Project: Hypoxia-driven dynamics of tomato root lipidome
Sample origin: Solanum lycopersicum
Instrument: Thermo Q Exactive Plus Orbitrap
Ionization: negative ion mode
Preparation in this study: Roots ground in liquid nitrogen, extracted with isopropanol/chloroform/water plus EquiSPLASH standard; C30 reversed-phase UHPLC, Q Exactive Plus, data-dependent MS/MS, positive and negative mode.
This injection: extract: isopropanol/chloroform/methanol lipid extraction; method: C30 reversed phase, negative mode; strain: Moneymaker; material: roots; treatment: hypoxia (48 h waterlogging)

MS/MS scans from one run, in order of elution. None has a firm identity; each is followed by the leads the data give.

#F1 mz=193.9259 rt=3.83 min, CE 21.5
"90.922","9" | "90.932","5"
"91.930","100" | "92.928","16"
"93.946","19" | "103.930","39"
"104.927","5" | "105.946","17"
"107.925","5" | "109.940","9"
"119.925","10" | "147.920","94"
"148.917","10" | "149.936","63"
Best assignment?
Reads as inorganic or metal-containing ion. Confidence 0.80.

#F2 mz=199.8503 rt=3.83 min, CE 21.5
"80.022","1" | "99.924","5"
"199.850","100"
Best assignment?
Reads as inorganic or metal-containing ion. A better scan would help confirm this. Confidence 0.78.

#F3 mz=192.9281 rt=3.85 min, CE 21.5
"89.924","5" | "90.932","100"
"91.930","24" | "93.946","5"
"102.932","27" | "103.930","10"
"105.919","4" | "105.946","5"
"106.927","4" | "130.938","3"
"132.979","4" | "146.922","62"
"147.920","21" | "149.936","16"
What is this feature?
Reads as inorganic or metal-containing ion. Confidence 0.80.

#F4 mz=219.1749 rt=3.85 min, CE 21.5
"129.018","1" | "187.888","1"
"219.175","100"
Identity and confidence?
Reads as inorganic or metal-containing ion. A better scan would help confirm this. Confidence 0.78.

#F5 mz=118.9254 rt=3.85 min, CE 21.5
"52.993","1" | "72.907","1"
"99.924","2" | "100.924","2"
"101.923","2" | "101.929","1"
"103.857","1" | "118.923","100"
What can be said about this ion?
Reads as inorganic or metal-containing ion. Confidence 0.80.

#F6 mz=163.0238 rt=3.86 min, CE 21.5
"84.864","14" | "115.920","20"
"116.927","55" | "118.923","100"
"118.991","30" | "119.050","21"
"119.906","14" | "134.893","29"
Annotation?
Reads as inorganic or metal-containing ion. Confidence 0.80.

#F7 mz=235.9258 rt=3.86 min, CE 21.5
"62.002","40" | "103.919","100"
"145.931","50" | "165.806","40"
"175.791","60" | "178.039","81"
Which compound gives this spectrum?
Reads as inorganic or metal-containing ion. Confidence 0.65.

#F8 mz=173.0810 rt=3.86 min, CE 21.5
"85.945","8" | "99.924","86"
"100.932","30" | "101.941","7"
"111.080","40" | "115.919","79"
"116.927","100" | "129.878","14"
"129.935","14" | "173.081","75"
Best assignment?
Reads as inorganic or metal-containing ion. Confidence 0.80.

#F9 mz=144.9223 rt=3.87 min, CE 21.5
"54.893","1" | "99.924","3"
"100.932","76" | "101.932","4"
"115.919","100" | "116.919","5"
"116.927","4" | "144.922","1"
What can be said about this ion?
Reads as inorganic or metal-containing ion. Confidence 0.80.

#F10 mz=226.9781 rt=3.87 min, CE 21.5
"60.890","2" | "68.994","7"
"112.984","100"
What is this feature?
Reads as inorganic or metal-containing ion. A better scan would help confirm this. Confidence 0.78.

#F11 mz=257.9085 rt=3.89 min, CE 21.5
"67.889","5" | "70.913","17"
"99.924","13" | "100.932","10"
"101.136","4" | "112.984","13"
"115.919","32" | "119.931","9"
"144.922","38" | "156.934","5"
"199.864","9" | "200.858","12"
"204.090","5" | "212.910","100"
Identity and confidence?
Reads as inorganic or metal-containing ion. Confidence 0.80.

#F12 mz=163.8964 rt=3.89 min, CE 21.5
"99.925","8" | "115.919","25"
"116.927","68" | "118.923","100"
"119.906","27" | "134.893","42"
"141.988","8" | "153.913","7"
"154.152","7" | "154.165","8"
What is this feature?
Reads as inorganic or metal-containing ion. Confidence 0.80.

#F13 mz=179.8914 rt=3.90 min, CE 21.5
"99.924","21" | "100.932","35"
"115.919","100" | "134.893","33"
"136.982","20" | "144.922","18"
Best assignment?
Reads as inorganic or metal-containing ion. Confidence 0.80.

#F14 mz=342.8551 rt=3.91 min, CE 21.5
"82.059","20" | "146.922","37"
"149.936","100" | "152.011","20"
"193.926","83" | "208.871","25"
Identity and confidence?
Reads as inorganic or metal-containing ion. Confidence 0.80.

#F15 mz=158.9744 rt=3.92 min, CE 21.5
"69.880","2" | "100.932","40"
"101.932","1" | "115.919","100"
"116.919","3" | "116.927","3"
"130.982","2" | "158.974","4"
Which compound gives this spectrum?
Reads as inorganic or metal-containing ion. Confidence 0.80.

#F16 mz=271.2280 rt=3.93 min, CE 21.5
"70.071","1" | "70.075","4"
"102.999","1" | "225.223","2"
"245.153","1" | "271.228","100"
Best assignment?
Tentative composition C16H31O3-.

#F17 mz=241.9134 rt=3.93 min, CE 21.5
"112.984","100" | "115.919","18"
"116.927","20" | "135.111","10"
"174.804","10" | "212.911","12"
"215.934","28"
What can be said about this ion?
Reads as inorganic or metal-containing ion. Confidence 0.80.

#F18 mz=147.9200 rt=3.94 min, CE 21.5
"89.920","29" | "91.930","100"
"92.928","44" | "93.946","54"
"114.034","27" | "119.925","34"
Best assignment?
Reads as inorganic or metal-containing ion. A better scan would help confirm this. Confidence 0.78.

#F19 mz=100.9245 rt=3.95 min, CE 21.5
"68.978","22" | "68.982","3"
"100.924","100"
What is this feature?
Reads as inorganic or metal-containing ion. A better scan would help confirm this. Confidence 0.78. The spectrum may be mixed.

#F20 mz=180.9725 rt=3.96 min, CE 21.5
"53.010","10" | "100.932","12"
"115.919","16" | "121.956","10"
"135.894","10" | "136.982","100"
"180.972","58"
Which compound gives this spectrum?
Reads as inorganic or metal-containing ion. Confidence 0.80.

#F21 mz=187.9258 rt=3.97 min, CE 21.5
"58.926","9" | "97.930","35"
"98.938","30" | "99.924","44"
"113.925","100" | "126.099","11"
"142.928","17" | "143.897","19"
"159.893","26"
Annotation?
Reads as inorganic or metal-containing ion. Confidence 0.80.

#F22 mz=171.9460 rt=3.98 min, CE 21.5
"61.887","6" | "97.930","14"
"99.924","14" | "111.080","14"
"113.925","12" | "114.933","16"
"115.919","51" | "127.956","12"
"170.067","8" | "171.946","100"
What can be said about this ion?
Reads as inorganic or metal-containing ion. Confidence 0.80.

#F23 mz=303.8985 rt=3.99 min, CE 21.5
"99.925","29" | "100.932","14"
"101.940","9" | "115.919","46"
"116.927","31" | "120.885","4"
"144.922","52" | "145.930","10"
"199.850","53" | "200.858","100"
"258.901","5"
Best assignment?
Reads as inorganic or metal-containing ion. Confidence 0.80.

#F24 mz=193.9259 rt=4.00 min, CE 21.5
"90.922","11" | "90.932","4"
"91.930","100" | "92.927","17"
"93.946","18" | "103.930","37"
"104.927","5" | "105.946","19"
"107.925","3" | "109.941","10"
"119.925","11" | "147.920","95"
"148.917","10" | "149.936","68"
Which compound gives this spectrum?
Reads as inorganic or metal-containing ion. Confidence 0.80.

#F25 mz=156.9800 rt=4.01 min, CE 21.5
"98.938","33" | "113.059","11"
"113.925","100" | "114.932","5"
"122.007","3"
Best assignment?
Reads as inorganic or metal-containing ion. Confidence 0.80.

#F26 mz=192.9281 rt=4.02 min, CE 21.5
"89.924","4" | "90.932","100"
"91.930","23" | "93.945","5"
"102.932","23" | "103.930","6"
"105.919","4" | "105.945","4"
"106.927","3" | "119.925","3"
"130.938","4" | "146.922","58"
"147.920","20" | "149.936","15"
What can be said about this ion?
Reads as inorganic or metal-containing ion. Confidence 0.80.

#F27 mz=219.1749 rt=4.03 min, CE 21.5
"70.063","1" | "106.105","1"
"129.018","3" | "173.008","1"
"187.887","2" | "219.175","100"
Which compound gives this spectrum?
Tentative composition C15H23O-. A better scan would help confirm this.

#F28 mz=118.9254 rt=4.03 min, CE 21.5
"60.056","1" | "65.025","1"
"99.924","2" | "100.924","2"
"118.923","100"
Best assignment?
Reads as inorganic or metal-containing ion. Confidence 0.65.

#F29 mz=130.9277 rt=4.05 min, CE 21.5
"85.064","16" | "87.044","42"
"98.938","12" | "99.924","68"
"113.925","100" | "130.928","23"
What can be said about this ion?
Reads as inorganic or metal-containing ion. Confidence 0.80. The spectrum may be mixed.
